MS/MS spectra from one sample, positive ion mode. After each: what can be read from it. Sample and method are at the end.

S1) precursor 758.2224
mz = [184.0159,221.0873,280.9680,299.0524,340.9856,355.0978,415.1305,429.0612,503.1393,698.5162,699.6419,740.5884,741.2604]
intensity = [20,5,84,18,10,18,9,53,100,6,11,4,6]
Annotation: Reads as siloxane background ion. This scan alone may not settle the call. Observed at 39.2 min.

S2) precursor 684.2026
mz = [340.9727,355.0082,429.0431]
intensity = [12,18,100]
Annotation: Reads as siloxane background ion. This scan alone may not settle the call. Observed at 37.7 min.

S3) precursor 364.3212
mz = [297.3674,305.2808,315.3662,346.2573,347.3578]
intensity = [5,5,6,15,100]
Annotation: Best ion formula, uncertain: C23H42NO2+. Much of the strong signal is not assigned to this ion. Observed at 39.4 min.

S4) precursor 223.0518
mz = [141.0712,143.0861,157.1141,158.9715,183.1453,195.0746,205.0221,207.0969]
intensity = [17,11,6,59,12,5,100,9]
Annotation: Precursor loses HPO3 to 143.0861. Fragments with one fitting formula: 143.0861 C11H11+. No formula scored well. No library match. Observed at 37.3 min.

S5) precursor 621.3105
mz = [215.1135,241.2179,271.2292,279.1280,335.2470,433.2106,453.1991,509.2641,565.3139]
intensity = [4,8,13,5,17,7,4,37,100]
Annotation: Ion formula C33H51O7P2+; adduct and structure open. This scan alone may not settle the call. Observed at 37.8 min.

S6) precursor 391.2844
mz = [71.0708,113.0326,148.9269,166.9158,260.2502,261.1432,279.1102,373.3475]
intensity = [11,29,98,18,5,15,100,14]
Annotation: Best ion formula, uncertain: C24H39O4+. This scan alone may not settle the call. Much of the strong signal is not assigned to this ion. Observed at 38.4 min.

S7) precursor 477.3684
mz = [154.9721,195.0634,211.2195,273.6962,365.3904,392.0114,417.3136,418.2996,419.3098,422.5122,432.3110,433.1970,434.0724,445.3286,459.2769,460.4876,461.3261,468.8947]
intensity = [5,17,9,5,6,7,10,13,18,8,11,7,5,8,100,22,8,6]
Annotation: Best ion formula, uncertain: C28H49N2O4+. This scan alone may not settle the call. Observed at 39.0 min.

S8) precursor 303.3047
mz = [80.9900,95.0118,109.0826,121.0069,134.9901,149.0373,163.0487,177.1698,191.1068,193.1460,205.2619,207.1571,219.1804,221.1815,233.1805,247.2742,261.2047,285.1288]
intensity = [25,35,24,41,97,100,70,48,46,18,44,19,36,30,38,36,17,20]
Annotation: Ion formula C22H39+; adduct and structure open. This scan alone may not settle the call. Much of the strong signal is not assigned to this ion. Observed at 38.0 min.

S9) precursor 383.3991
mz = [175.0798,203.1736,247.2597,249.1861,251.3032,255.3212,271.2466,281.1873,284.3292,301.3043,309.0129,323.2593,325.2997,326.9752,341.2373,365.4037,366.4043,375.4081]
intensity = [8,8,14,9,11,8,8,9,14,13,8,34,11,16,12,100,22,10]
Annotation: Best ion formula, uncertain: C24H51N2O+. This scan alone may not settle the call. Observed at 37.8 min.

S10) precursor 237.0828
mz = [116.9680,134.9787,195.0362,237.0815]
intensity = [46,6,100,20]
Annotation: Probably not a sample metabolite as such: calcium adduct ion, CaC8H21O3S+. Observed at 37.6 min.

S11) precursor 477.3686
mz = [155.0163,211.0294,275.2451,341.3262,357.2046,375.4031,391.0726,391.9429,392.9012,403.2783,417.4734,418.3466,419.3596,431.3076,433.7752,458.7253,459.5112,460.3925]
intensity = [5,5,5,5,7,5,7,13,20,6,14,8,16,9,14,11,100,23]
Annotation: Best ion formula, uncertain: C28H49N2O4+. This scan alone may not settle the call. Observed at 37.9 min.

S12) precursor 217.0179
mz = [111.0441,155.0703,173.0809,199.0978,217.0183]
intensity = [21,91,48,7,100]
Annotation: Fragments with one fitting formula: 111.0441 C6H7O2+. No formula scored well. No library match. Observed at 38.4 min.

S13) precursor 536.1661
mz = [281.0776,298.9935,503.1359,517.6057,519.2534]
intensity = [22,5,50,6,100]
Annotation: Reads as siloxane background ion. This scan alone may not settle the call. Observed at 38.3 min.

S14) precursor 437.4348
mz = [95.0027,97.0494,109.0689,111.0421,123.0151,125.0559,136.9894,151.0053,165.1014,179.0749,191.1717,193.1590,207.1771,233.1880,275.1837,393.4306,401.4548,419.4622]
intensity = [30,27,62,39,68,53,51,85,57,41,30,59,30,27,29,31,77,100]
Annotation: Ion formula C29H57O2+; adduct and structure open. This scan alone may not settle the call. Much of the strong signal is not assigned to this ion. Observed at 38.2 min.

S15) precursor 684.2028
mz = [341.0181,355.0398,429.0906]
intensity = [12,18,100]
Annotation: Reads as siloxane background ion. This scan alone may not settle the call. Observed at 38.7 min.

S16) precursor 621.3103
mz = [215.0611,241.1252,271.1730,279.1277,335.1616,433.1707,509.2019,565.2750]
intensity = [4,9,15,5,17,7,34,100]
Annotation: Ion formula C33H51O7P2+; adduct and structure open. This scan alone may not settle the call. Much of the strong signal is not assigned to this ion. Observed at 38.8 min.

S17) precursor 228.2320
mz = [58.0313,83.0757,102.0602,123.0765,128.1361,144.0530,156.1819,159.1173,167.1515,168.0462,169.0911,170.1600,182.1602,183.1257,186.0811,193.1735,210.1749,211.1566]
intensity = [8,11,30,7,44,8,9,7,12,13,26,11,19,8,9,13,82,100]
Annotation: Best ion formula, uncertain: C14H30NO+. Observed at 39.1 min.

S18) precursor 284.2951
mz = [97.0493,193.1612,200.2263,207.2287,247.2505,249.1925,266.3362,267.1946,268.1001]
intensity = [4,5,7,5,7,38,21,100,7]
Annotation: Best ion formula, uncertain: C18H38NO+. Observed at 38.8 min.

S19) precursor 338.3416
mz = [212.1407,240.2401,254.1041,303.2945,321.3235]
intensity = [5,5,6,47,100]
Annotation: Ion formula C22H44NO+; adduct and structure open. This scan alone may not settle the call. Much of the strong signal is not assigned to this ion. Observed at 38.6 min.

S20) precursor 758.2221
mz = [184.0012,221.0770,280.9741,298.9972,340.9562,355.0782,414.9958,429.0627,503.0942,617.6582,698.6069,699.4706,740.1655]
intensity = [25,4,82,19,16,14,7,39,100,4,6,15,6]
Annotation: Reads as siloxane background ion. This scan alone may not settle the call. Observed at 38.2 min.

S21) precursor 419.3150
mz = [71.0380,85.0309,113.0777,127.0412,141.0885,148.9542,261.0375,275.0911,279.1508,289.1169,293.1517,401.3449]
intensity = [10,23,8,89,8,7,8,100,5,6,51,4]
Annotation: Ion formula C26H43O4+; adduct and structure open. This scan alone may not settle the call. Much of the strong signal is not assigned to this ion. Observed at 37.7 min.

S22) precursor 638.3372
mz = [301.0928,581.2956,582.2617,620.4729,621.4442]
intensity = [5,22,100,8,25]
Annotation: Best ion formula, uncertain: C33H54NO7P2+. Another ion of the same compound would help confirm this. Much of the strong signal is not assigned to this ion. Observed at 37.8 min.

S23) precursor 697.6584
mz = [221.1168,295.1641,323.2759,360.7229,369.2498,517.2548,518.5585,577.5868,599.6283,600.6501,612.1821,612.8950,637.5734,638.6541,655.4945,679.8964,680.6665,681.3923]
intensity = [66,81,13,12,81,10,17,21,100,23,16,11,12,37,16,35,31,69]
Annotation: Best ion formula, uncertain: C44H86N2NaO2+. Another ion of the same compound would help confirm this. Observed at 37.9 min.

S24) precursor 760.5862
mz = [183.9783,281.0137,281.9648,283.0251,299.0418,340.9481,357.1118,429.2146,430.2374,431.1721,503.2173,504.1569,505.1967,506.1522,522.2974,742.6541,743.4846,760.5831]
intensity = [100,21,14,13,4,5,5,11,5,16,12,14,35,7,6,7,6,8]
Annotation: Best ion formula, uncertain: C42H83NO8P+. This scan alone may not settle the call. Observed at 38.6 min.

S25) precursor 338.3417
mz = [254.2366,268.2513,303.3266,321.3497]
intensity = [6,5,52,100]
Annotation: Ion formula C22H44NO+; adduct and structure open. This scan alone may not settle the call. Much of the strong signal is not assigned to this ion. Observed at 37.4 min.

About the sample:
Source: Homo sapiens
Acquired on: LTQ Orbitrap Velos
Sample: material: Calu-3 2B4 cells; method: lipidomics, positive mode; treatment: MERS-CoV expressing RFP infection; time: 3 hours
Data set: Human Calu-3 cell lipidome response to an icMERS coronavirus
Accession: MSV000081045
